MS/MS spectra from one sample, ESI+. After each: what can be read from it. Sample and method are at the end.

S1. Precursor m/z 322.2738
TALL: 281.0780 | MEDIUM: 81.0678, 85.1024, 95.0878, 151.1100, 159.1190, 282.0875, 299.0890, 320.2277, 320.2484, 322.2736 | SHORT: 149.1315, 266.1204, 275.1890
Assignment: Ion formula C20H36NO2+; adduct and structure open. Some main peaks are unassigned, so the spectrum may be mixed. Retention time: 455 s.

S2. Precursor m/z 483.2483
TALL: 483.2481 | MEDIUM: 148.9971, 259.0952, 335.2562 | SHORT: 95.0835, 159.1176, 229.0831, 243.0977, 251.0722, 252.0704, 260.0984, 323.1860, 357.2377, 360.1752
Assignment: [M+Na]+ of C23H41O7P; a weak lead is CCC=CCC=CCC=CCCCCCCCC(=O)OCC(O)COP(=O)(O)OCC or something close to it. This scan alone may not settle the call. Retention time: 447 s.
Peak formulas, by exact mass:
- 148.9971 = C2H7NaO4P+
- 159.1176 = C12H15+
- 259.0952 = C15H15O4+
- 335.2562 = C19H36NaO3+ loss of C4H5O4P
- 483.2481 = C23H41NaO7P+ (precursor)
Structure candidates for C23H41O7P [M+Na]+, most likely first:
- 39% CCC=CCC=CCC=CCCCCCCCC(=O)OCC(O)COP(=O)(O)OCC
- 61% none of these

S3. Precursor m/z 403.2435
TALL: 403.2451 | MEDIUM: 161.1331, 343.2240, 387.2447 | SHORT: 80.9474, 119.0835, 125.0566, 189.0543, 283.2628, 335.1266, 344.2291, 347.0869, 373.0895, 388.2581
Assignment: Best ion formula, uncertain: C22H36NaO5+. This scan alone may not settle the call. Retention time: 451 s.

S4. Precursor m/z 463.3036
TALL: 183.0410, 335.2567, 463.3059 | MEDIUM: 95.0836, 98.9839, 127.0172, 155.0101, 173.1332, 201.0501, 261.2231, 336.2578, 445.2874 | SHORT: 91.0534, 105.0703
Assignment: Small ions: 105.0703 C8H9+. Retention time: 456 s.

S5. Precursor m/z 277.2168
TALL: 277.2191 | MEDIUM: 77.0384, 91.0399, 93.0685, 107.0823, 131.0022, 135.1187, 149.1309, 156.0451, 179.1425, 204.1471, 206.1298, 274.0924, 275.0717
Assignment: Small ions: 77.0384 C6H5+. Retention time: 445 s.

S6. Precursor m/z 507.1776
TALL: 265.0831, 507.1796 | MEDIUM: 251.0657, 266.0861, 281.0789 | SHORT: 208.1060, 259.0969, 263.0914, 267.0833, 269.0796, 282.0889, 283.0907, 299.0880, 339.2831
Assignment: Best ion formula, uncertain: C30H28NaO6+. Retention time: 458 s.
Peak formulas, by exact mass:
- 265.0831 = C15H14NaO3+
- 269.0796 = C16H13O4+
- 281.0789 = C15H14NaO4+
- 299.0880 = C15H16NaO5+
- 507.1796 = C30H28NaO6+ (precursor)

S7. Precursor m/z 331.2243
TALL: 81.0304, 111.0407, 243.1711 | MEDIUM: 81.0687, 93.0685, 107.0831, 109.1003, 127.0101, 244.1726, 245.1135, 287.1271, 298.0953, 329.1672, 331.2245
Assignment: Best ion formula, uncertain: C19H32NaO3+. Retention time: 442 s.
Peak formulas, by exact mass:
- 81.0304 = C3H6NaO+
- 109.1003 = C8H13+
- 111.0407 = C4H8NaO2+
- 243.1711 = C15H24NaO+ loss of C4H8O2
- 331.2245 = C19H32NaO3+ (precursor)

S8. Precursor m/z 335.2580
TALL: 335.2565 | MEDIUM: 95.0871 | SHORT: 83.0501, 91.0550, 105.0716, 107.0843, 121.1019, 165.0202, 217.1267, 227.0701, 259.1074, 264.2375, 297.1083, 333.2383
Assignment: Best ion formula, uncertain: C21H35O3+. Retention time: 447 s.

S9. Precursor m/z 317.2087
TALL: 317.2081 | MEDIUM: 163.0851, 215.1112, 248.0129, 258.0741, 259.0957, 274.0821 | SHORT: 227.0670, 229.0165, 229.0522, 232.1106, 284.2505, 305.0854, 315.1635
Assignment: Ion formula C18H30NaO3+; adduct and structure open. Another ion of the same compound would help confirm this. Retention time: 453 s.

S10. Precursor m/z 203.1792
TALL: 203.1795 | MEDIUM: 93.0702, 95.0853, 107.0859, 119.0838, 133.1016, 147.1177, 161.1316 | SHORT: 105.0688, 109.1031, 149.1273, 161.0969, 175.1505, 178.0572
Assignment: Ion formula C15H23+; adduct and structure open. Retention time: 442 s.

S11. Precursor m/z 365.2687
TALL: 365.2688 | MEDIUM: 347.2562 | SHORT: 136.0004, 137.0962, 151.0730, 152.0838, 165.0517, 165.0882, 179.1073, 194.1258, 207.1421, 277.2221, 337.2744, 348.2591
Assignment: Ion C22H37O4+, likely [M+H]+ of C22H36O4; structure open. Retention time: 444 s.
Peak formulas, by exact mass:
- 137.0962 = C9H13O+
- 152.0838 = C9H12O2+•
- 179.1073 = C11H15O2+ loss of C11H22O2
- 337.2744 = C21H37O3+ loss of CO
- 347.2562 = C22H35O3+ loss of H2O
- 365.2688 = C22H37O4+ (precursor)
Structure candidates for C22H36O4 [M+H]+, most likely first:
- 13% 2,4-dihydroxy-6-pentadecylbenzoic acid, CCCCCCCCCCCCCCCc1cc(O)cc(O)c1C(=O)O
- 9% 10-(5-hydroxy-2-methoxy-3-pentylphenyl)decanoic acid, CCCCCc1cc(O)cc(CCCCCCCCCC(=O)O)c1OC
- 78% none of these

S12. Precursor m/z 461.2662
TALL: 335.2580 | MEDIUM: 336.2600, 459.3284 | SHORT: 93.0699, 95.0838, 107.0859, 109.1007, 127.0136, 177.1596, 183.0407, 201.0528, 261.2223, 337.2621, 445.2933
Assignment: [M+H]+ of C23H41O7P; a weak lead is CCC=CCC=CCC=CCCCCCCCC(=O)OCC(O)COP(=O)(O)OCC or something close to it. This scan alone may not settle the call. Retention time: 449 s.
Peak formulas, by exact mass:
- 93.0699 = C7H9+
- 107.0859 = C8H11+
- 109.1007 = C8H13+
- 183.0407 = C5H12O5P+
- 201.0528 = C5H14O6P+
- 335.2580 = C21H35O3+ loss of C2H7O4P
Structure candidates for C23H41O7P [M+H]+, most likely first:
- 50% CCC=CCC=CCC=CCCCCCCCC(=O)OCC(O)COP(=O)(O)OCC
- 50% none of these

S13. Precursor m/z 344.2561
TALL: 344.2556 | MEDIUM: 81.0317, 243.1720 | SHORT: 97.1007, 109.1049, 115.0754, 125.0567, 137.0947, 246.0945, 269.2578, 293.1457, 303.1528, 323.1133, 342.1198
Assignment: Ion formula C20H35NNaO2+; adduct and structure open. Another ion of the same compound would help confirm this. Retention time: 454 s.

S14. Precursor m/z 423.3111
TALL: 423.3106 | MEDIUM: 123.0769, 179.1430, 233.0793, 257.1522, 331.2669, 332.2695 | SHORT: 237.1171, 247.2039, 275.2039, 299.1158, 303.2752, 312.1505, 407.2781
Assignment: Best ion formula, uncertain: C25H43O5+. This scan alone may not settle the call. Retention time: 456 s.

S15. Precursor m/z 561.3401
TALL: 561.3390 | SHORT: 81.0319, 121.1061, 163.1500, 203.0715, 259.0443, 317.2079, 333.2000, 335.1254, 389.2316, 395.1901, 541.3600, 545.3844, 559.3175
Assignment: Best ion formula, uncertain: C30H50NaO8+. This scan alone may not settle the call. Retention time: 448 s.

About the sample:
Organism or sample type: Citrus sinensis
Mass spectrometer: maXis 4G
Preparation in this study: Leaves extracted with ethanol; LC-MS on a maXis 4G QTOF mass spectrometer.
Extract: ethanol
Material: leaf
Method: maXis 4G LC-MS
Study: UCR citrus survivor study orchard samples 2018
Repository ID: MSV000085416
